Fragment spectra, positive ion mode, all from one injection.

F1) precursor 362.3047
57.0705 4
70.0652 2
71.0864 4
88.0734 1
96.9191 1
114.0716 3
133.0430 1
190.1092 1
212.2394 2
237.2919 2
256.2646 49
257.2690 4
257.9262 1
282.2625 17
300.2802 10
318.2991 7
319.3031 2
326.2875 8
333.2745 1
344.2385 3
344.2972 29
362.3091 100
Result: Not annotated. Observed at 13.8 min.

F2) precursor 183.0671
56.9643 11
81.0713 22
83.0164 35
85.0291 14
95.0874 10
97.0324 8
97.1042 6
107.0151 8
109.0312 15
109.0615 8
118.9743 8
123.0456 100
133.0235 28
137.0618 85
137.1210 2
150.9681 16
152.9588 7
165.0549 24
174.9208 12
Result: Mass differences fit CH2O2 to 137.0618, C2H4O2 to 123.0456. Observed at 13.9 min.

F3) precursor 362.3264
57.0693 2 C4H9+
102.0927 1
146.0994 1
256.2662 12
257.2668 1
300.2914 22 C18H38NO2+ loss of C2H6O2
318.3019 1
344.2973 6
362.3281 100 C20H44NO4+ (precursor)
Result: Ion formula probably C20H44NO4+. A better scan would help confirm this. Observed at 13.8 min.

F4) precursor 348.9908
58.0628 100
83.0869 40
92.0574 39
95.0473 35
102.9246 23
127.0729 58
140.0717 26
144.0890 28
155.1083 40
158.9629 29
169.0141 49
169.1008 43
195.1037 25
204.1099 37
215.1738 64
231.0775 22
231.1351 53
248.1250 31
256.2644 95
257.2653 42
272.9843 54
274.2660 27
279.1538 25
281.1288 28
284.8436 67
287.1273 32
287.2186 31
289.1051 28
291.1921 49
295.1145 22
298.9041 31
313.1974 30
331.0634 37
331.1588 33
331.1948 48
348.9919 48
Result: Unknown. Observed at 13.6 min.

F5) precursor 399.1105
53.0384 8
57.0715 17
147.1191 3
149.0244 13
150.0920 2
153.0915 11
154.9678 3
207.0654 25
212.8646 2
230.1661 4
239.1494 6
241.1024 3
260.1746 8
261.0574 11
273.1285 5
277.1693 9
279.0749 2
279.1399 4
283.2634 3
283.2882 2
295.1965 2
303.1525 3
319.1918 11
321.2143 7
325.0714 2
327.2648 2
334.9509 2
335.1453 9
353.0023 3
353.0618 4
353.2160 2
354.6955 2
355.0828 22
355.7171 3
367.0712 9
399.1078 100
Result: Unassigned. Observed at 13.9 min.

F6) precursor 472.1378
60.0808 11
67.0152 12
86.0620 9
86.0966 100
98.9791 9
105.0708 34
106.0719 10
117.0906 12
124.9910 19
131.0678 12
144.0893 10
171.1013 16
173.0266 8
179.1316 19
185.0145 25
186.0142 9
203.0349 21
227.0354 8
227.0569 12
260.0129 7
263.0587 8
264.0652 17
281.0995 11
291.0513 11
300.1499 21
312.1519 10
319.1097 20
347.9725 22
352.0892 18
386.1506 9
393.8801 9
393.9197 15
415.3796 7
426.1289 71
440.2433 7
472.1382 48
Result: Unknown. Observed at 13.4 min.

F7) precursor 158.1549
57.0696 100 C4H9+ loss of C5H11NO
58.9611 4
71.0840 27
83.9811 6
85.9619 8
90.9486 5
96.9361 12
102.0882 14
109.9310 9
158.1545 63 C9H20NO+ (precursor)
Result: Composition C9H20NO+; not identified further. A better scan would help confirm this. Observed at 13.8 min.

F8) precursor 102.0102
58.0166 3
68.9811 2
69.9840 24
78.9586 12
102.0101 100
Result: Reads as inorganic or metal-containing ion. Observed at 13.5 min.

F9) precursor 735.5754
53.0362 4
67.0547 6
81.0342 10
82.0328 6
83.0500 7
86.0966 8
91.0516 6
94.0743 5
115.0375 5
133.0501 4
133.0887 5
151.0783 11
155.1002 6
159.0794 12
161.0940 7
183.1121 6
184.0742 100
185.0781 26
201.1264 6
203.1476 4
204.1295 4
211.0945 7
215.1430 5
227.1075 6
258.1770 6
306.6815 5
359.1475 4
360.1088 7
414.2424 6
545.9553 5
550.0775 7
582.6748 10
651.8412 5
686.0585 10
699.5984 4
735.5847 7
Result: Unknown. Observed at 13.7 min.

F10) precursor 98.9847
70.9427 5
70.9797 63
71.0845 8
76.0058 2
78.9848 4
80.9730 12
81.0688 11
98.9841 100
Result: Reads as inorganic or metal-containing ion. A better scan would help confirm this. Observed at 13.6 min.

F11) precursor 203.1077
67.0526 9
95.0475 10
105.0677 10
107.0481 5
121.0664 11
128.0634 3
128.9807 3
133.0626 5
133.0996 13
145.0649 12 C10H9O+ loss of C3H6O
146.0735 7
152.9946 3
153.0220 5
159.0791 11
161.0589 5
161.0960 100 C11H13O+ loss of C2H2O
170.0742 5
170.9849 3
175.0802 12
175.1082 4
184.9937 14
Result: Ion C13H15O2+, likely [M+H]+ of C13H14O2; structure open. A better scan would help confirm this. Observed at 13.9 min.
Possible structures for C13H14O2 [M+H]+ (probability): octadecanoyl-[ACP], C=C(C)C1Cc2cc(C(C)=O)ccc2O1 31%; 1-(2-ethenyl-2-methyl-3H-1-benzofuran-5-yl)ethanone, C=CC1(C)Cc2cc(C(C)=O)ccc2O1 4%; CC(=O)c1ccc2c(c1)C=CC(C)(C)O2 3%; other 62%

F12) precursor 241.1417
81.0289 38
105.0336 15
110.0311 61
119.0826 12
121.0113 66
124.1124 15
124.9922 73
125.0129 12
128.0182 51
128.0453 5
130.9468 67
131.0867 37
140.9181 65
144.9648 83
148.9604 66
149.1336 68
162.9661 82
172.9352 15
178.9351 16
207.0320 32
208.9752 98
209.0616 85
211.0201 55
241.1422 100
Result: No confident match or formula. Observed at 13.5 min.

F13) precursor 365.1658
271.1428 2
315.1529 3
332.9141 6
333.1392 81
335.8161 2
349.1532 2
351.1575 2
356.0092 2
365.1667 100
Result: Formula candidates: C25H21N2O+ (37% of fragment height). Mass differences fit CH4O to 333.1392. Observed at 13.9 min.

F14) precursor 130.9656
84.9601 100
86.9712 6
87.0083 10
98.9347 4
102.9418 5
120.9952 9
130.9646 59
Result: Reads as inorganic or metal-containing ion. A better scan would help confirm this. Observed at 13.6 min.

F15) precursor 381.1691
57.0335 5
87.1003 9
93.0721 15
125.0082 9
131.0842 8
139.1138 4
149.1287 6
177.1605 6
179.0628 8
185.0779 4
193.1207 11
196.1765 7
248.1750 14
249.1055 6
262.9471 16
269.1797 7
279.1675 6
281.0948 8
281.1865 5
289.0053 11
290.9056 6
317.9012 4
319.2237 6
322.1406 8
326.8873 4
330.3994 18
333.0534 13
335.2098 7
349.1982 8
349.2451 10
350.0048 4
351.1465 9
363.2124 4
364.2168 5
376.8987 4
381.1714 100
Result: Unassigned. Observed at 13.6 min.

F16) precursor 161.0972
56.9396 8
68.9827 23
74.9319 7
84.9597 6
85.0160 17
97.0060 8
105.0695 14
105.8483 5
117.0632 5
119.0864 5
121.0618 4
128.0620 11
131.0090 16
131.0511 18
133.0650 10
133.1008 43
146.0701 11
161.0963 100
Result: Ion formula probably C11H13O+. A better scan would help confirm this. Observed at 13.9 min.

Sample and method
Source: Mus musculus
Acquired on: 6545 Q-TOF LC/MS
Preparation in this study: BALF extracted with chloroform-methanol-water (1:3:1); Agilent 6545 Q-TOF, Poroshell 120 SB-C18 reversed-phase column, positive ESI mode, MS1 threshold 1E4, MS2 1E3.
Health: ARDS
Latitude and longitude as deposited: 40.00 N, 83.02 W
Material: bronchoalveolar lavage fluid
Treatment: ARDS, LPS
Extract: chloroform-methanol-water (1:3:1)
Project: Untargeted metabolomics of mice BALF (treatment of ARDS with EVs) (POS mode 1E4 1E3)
Tags: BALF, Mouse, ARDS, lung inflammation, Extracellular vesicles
